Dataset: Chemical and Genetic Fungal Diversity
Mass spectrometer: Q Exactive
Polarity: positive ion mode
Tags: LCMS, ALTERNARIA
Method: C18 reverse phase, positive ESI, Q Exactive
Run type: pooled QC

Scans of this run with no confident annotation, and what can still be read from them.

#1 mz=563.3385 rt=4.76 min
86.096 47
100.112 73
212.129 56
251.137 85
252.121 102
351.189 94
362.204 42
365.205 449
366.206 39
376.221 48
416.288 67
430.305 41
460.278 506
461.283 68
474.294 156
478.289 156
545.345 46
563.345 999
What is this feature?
Ion C27H48N4NaO7+, likely [M+Na]+ of C27H48N4O7; structure open.
Fragment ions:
563.345: C27H48N4NaO7+ precursor
478.289: C23H41N3NaO6+ (C4H7NO lost)
474.294: C24H41N3NaO5+ (C3H7NO2 lost)
460.278: C23H39N3NaO5+
430.305: C23H41N3NaO3+
416.288: C22H39N3NaO3+
376.221: C18H31N3NaO4+
365.205: C17H30N2NaO5+
362.204: C17H29N3NaO4+
252.121: C11H19NNaO4+
251.137: C11H20N2NaO3+
212.129: C11H18NO3+
100.112: C6H14N+
86.096: C5H12N+

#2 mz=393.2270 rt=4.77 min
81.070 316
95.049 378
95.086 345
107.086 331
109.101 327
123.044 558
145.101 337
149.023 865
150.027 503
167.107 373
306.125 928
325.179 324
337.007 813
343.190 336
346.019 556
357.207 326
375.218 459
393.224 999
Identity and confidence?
Ion C22H33O6+, likely [M+H]+ of C22H32O6; structure open.
Fragment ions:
393.224: C22H33O6+ precursor
357.207: C22H29O4+ (2 H2O lost)
343.190: C21H27O4+ (CH6O2 lost)
325.179: C21H25O3+ (CH8O3 lost)
167.107: C10H15O2+
149.023: C8H5O3+
145.101: C11H13+
123.044: C7H7O2+
109.101: C8H13+
107.086: C8H11+
95.086: C7H11+
95.049: C6H7O+
81.070: C6H9+

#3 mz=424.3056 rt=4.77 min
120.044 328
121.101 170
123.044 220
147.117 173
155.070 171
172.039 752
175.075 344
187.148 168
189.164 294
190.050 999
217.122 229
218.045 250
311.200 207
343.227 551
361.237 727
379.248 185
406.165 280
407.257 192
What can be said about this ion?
Ion formula probably C24H42NO5+.
Fragment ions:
379.248: C22H35O5+ (C2H7N lost)
361.237: C22H33O4+ (C2H9NO lost)
343.227: C22H31O3+ (C2H11NO2 lost)
311.200: C21H27O2+
217.122: C14H17O2+
190.050: C10H8NO3+
189.164: C14H21+
187.148: C14H19+
175.075: C11H11O2+
172.039: C10H6NO2+
155.070: C8H11O3+
147.117: C11H15+
123.044: C7H7O2+
121.101: C9H13+

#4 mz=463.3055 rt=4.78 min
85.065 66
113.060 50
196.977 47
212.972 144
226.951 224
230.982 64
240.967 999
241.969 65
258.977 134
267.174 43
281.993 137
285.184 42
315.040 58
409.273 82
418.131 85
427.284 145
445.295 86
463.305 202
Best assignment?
Ion C27H43O6+, likely [M+H]+ of C27H42O6; structure open. Much of the strong signal is not assigned to this ion.

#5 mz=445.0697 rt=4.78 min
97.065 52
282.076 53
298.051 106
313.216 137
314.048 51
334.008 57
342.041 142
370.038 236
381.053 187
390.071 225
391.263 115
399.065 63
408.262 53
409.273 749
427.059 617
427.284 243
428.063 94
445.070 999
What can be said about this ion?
Ion formula probably C20H17N2O8S+.

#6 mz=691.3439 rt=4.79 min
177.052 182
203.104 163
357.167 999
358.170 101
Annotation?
Ion C38H52NaO10+, likely [2M+Na]+ of C19H26O5; structure open. This ion alone may not settle the call.
Fragment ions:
357.167: C19H26NaO5+
203.104: C11H16NaO2+
177.052: C8H10NaO3+

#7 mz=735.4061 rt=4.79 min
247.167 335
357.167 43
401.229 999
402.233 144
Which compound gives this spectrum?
Ion formula probably C41H60NaO10+. This ion alone may not settle the call.
Fragment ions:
401.229: C22H34NaO5+
357.167: C19H26NaO5+
247.167: C14H24NaO2+

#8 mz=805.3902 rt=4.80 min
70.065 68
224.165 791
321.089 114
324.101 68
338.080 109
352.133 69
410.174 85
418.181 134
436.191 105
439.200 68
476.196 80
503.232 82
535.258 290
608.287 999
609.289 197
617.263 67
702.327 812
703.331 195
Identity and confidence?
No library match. Formula: undetermined. Low-mass fragments fit 70.065 C4H8N+.

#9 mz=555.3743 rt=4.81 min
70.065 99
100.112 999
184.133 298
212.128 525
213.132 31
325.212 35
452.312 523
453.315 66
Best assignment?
Ion C28H51N4O7+, likely [M+H]+ of C28H50N4O7; structure open.
Fragment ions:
452.312: C24H42N3O5+
212.128: C11H18NO3+
184.133: C10H18NO2+
100.112: C6H14N+
70.065: C4H8N+

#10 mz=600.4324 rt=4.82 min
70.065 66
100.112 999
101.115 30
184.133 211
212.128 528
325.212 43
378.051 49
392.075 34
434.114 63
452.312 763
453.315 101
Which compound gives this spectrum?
Ion C30H58N5O7+, likely [M+NH4]+ of C30H54N4O7; structure open.
Fragment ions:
452.312: C24H42N3O5+
325.212: C17H29N2O4+
212.128: C11H18NO3+
184.133: C10H18NO2+
100.112: C6H14N+
70.065: C4H8N+

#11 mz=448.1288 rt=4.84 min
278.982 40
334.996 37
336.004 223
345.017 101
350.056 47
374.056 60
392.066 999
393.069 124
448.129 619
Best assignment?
Reads as metal adduct ion.

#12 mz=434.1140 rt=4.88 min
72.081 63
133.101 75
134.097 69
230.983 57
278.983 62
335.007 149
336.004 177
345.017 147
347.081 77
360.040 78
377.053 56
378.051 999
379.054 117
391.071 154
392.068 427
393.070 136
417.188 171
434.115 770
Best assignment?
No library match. Formula: undetermined. Losses from the precursor: C3H6 to 392.068, C4H8 to 378.051. Low-mass fragments fit 134.097 C9H12N+, 133.101 C10H13+, 72.081 C4H10N+.

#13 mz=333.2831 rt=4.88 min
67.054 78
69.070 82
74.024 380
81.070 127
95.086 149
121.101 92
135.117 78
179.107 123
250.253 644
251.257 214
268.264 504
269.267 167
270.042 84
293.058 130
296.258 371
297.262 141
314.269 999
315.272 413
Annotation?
Ion formula probably C18H38NO4+. What was isolated is the M+1 isotope of that ion.

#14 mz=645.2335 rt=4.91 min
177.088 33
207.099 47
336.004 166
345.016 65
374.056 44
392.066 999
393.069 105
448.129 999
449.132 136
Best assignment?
Ion formula probably C33H39O13+. What was isolated is the M+2 isotope of that ion.

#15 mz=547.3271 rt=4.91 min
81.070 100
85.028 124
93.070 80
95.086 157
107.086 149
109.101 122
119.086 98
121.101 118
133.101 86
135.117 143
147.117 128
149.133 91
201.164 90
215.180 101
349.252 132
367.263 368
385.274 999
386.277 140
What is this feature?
Ion C31H47O8+, likely [M+H]+ of C31H46O8; structure open.
Fragment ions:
385.274: C25H37O3+
367.263: C25H35O2+
349.252: C25H33O+
215.180: C16H23+
201.164: C15H21+
149.133: C11H17+
147.117: C11H15+
135.117: C10H15+
133.101: C10H13+
121.101: C9H13+
119.086: C9H11+
109.101: C8H13+
107.086: C8H11+
95.086: C7H11+
93.070: C7H9+
85.028: C4H5O2+
81.070: C6H9+
